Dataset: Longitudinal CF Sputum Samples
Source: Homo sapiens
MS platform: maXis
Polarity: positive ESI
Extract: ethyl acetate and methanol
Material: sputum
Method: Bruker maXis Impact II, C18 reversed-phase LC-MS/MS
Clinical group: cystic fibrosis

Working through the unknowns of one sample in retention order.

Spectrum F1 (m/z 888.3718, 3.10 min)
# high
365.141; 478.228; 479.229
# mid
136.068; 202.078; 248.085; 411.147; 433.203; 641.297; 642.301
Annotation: C39H54N9O15+; most likely C39H53N9O15 as [M+H]+. No structure assigned. This scan alone may not settle the call.
Structure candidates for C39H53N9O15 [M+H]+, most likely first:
CC(C)CC(NC(=O)C(Cc1ccc(O)cc1)NC(=O)C(CC(N)=O)NC(=O)C(N)CO)C(=O)NC(Cc1ccc(O)cc1)C(=O)NC(CC(=O)O)C(=O)NC(CC(N)=O)C(=O)O (in silico), p=0.10
other, p=0.90

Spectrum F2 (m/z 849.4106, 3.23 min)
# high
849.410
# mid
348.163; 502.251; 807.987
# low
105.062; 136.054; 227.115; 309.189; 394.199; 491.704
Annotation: No formula scored well. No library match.

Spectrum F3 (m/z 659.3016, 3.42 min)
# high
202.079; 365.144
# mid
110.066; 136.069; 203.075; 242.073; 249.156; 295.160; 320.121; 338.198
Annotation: C31H43N6O10+; most likely C31H42N6O10 as [M+H]+. No structure assigned. This scan alone may not settle the call.
Peaks:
295.160 C10H23N4O6+

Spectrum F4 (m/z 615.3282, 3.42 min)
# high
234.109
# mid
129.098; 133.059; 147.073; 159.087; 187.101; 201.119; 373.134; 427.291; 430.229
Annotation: Tentative composition C27H47N6O10+. This scan alone may not settle the call.
Peaks:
159.087 C5H11N4O2+
234.109 C8H16N3O5+
430.229 C18H32N5O7+

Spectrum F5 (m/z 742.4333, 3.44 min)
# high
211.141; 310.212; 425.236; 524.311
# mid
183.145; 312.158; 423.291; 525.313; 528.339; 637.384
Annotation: C34H60N7O11+; most likely C34H59N7O11 as [M+H]+. No structure assigned. This scan alone may not settle the call.
Peaks:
211.141 C6H19N4O4+
310.212 C16H28N3O3+

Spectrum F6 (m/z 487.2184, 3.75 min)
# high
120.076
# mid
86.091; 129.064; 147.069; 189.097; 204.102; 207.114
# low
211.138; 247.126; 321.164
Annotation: Tentative composition C22H32N4NaO7+. Another ion of the same compound would help confirm this.
Peaks:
120.076 C3H10N3O2+
129.064 C3H10N2NaO2+
204.102 C12H14NO2+
211.138 C6H19N4O4+
247.126 C8H20N2NaO5+

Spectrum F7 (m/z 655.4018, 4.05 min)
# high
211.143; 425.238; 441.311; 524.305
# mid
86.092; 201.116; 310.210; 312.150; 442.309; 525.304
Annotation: Tentative composition C31H55N6O9+.
Peaks:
211.143 C11H19N2O2+
441.311 C27H41N2O3+
524.305 C25H42N5O7+

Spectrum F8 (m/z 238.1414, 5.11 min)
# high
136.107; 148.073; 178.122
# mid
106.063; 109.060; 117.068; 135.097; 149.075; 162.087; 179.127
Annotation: Tentative composition C13H20NO3+. This scan alone may not settle the call. Much of the strong signal is not assigned to this ion.

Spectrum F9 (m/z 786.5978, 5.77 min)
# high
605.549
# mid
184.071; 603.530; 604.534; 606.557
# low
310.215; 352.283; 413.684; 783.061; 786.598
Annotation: Tentative composition C44H85NO8P+. Likely class: Glycerophospholipids.
Peaks:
352.283 C21H38NO3+
605.549 C39H73O4+
786.598 precursor

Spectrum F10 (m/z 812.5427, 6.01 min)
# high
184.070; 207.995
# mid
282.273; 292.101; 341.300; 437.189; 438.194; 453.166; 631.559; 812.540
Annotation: Tentative composition C44H79NO10P+.

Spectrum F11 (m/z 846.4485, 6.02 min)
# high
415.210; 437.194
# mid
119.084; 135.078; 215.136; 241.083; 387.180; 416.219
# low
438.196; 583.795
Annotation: [2M+NH4]+ of C24H30O6; a weak lead is Austinoneol, C=C1C2(C)CC3=C(C)C4(C=CC(=O)OC4(C)C)CCC3(C)C1(C(=O)OC)C(=O)C2O or something close to it. Another ion of the same compound would help confirm this.
Peaks:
241.083 C15H13O3+
387.180 C22H27O6+
415.210 C24H31O6+
416.219 C27H30NO3+
437.194 C26H29O6+

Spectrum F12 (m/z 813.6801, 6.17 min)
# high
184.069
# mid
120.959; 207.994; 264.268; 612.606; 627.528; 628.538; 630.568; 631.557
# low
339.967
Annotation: Tentative composition C47H94N2O6P+.

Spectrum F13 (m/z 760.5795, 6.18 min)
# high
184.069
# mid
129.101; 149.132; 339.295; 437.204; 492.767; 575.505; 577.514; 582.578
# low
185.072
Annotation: Tentative composition C42H83NO8P+.

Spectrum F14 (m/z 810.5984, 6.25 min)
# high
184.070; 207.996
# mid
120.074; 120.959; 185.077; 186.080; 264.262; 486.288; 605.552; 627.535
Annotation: The ion is C46H85NO8P+.

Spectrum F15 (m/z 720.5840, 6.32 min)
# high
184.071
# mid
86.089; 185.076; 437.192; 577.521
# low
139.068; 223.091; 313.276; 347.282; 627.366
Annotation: C40H83NO7P+; most likely C40H82NO7P as [M+H]+. No structure assigned. This scan alone may not settle the call.
Peaks:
577.521 C37H69O4+
